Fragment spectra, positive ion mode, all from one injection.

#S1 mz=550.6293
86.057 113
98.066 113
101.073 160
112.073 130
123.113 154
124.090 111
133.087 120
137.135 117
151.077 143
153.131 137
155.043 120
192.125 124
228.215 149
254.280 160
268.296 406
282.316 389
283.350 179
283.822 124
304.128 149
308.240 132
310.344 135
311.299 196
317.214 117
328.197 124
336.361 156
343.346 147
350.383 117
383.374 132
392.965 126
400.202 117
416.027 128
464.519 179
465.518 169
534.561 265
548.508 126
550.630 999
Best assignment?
Ion formula probably C38H80N+. Some main peaks are unassigned, so the spectrum may be mixed. Observed at 705 s.

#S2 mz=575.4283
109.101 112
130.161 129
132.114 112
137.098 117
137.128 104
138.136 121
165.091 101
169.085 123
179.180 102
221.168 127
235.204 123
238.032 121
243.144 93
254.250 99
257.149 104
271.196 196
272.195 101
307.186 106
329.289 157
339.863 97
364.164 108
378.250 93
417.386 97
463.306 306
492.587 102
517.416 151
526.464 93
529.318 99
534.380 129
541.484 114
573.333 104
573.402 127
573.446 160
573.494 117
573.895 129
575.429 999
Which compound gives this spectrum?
Ion formula probably C33H60NaO6+. This scan alone may not settle the call. Observed at 720 s.

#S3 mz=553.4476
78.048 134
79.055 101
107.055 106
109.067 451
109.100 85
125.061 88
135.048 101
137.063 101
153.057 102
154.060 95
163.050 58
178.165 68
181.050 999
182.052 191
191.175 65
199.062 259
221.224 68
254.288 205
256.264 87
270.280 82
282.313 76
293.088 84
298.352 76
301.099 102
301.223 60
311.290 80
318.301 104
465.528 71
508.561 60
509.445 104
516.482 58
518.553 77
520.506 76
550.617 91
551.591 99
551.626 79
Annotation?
Ion formula probably C33H61O6+. Observed at 722 s.

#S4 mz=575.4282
111.071 31
125.095 37 C8H13O+
181.026 43
182.055 26
183.062 30 C7H12NaO4+
200.060 19
221.043 21
234.150 25
238.176 27
252.725 17
265.270 22
294.202 26
298.878 20
299.256 36 C18H35O3+
306.678 25
317.245 23
333.168 39 C17H26NaO5+
351.177 76 C17H28NaO6+
352.178 40
399.283 18
403.321 26 C26H43O3+
405.035 31
428.295 17
432.890 21
455.779 18
463.305 257 C25H44NaO6+
463.899 19
464.307 109
465.315 28 C25H46NaO6+
467.094 19
500.511 29
537.259 22
538.582 19
551.507 20
573.406 21
575.428 999 precursor
Identity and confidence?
Ion formula probably C33H60NaO6+. Observed at 729 s.

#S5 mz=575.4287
163.151 27
168.950 26
181.044 29
182.054 20
207.174 23 C14H23O+
208.145 26
240.061 29
246.978 25
264.274 22
270.188 31
275.217 29
284.331 27
291.237 22
297.255 29
299.215 23
326.015 31
351.180 39
385.681 24
434.310 23
463.232 32
463.305 378 C25H44NaO6+
463.390 33
463.908 21
464.309 88
465.307 24
487.474 23
514.609 22
523.935 31
529.414 23
531.575 32
536.580 37
537.589 29
573.176 42
573.290 24
573.482 29
575.430 999 precursor
What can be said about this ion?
Ion formula probably C33H60NaO6+. Observed at 731 s.

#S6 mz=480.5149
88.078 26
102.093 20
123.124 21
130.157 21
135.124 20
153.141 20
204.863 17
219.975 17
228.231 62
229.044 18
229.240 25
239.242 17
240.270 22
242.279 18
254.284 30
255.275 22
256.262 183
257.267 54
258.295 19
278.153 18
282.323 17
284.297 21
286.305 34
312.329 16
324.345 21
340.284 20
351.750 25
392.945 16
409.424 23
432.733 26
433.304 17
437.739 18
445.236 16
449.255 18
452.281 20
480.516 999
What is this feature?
Likely formula C32H65NO ([M+H]+, ion C32H66NO+). Observed at 731 s.

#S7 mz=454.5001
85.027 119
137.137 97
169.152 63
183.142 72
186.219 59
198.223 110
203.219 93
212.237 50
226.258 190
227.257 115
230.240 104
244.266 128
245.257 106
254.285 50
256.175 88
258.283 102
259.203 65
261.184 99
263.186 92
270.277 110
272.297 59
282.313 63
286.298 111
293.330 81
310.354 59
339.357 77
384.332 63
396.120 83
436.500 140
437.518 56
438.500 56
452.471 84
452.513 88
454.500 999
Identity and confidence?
Ion formula probably C30H64NO+. This scan alone may not settle the call. Observed at 731 s.

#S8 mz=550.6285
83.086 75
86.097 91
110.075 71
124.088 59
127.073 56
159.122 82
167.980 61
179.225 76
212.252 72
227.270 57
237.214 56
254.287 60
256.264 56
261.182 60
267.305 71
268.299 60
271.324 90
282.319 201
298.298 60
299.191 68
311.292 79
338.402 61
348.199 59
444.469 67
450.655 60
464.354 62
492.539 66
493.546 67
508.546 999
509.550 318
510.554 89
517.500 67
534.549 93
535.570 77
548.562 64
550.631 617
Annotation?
Ion formula probably C38H80N+. Some main peaks are unassigned, so the spectrum may be mixed. Observed at 770 s.

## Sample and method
Study organism: Pseudomonas aeruginosa group
Mass spectrometer: maXis
Study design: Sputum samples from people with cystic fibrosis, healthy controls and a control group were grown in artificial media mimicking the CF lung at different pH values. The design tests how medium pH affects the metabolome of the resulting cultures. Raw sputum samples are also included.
Sample: material: sputum (uncultured); health: cystic fibrosis
Data set: WinCF pH Experiments
Repository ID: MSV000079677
